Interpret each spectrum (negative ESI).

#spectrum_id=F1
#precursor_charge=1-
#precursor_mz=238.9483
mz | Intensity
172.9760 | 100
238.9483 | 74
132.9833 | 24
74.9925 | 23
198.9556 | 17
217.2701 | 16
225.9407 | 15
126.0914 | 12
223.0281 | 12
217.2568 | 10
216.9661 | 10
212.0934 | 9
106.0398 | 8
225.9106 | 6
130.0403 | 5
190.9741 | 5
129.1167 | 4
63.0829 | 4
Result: Reads as inorganic or metal-containing ion. Estimated probability 0.80. RT = 21.2 min CE 35.

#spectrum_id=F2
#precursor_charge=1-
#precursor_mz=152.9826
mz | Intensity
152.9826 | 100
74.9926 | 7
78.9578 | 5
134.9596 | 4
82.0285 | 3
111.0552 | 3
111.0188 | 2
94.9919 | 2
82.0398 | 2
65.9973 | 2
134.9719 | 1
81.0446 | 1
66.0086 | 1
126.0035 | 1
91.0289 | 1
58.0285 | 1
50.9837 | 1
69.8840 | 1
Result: Tentative composition C6HO5-. Possibly formed in the source. RT = 21.3 min CE 35.

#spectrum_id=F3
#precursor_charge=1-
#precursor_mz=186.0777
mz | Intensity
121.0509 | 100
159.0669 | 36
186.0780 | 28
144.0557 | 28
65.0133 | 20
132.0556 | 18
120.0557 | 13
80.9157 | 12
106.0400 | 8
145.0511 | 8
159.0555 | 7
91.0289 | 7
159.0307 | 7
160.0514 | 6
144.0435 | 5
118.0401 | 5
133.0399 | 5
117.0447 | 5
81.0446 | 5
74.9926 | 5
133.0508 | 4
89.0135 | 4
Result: Mass differences fit HCN to 159.0669. Low-mass fragments fit 159.0669 C7H11O4-, 145.0511 C6H9O4-. No formula scored well. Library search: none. RT = 21.3 min CE 35.

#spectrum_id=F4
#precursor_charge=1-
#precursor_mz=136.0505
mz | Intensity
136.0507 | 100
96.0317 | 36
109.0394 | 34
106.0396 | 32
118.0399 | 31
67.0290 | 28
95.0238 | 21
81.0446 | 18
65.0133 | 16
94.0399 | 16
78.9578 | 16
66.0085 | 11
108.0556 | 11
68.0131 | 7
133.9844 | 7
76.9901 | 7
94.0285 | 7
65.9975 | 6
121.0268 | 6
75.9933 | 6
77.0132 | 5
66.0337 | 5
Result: Mass differences fit H2O to 118.0399, HCN to 109.0394, CH2O to 106.0396, C2H2O to 94.0399. No formula scored well. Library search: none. RT = 21.3 min CE 35.

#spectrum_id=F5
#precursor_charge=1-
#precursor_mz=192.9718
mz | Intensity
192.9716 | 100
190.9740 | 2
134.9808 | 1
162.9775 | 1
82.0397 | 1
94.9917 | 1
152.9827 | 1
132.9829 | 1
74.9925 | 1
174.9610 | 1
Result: Reads as inorganic or metal-containing ion. Estimated probability 0.80. RT = 21.2 min CE 35.

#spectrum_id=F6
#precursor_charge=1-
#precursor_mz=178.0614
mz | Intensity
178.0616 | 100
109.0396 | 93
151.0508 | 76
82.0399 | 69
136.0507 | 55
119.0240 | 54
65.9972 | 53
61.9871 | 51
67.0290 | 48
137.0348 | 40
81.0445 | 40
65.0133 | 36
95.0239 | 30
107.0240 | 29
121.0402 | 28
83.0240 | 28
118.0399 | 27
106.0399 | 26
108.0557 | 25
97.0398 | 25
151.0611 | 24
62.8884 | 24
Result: Tentative composition C8H8N3O2-. A better scan would help confirm this. RT = 21.4 min CE 35.

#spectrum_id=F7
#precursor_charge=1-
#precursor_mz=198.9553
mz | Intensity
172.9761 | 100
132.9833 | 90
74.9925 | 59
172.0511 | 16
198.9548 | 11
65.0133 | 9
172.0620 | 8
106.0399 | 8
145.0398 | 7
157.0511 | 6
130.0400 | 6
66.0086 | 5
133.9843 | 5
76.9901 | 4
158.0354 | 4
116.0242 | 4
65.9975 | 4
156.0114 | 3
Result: Reads as inorganic or metal-containing ion. Estimated probability 0.80. RT = 21.2 min CE 35.

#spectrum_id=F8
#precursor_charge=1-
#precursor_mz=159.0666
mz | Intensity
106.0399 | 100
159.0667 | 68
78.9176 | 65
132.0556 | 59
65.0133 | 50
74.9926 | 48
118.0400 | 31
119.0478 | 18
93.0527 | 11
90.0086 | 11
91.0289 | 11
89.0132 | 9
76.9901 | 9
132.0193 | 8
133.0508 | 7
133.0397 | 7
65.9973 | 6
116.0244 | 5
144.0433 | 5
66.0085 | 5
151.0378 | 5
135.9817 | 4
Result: Mass differences fit HCN to 132.0556. Low-mass fragments fit 133.0508 C5H9O4-. No formula scored well. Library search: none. RT = 21.2 min CE 35.

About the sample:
Mass spectrometer: Q Exactive
Study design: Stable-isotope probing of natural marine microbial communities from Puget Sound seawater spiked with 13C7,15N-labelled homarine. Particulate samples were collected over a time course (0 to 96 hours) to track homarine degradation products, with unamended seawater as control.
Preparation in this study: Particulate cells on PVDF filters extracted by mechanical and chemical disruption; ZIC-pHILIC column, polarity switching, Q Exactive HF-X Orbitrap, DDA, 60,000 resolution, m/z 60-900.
Sample: method: HILIC negative mode DDA; run type: pooled QC; chromatography: HILIC; SeQuant ZIC- pHILIC (150 x 2.1mm,5um)
Title: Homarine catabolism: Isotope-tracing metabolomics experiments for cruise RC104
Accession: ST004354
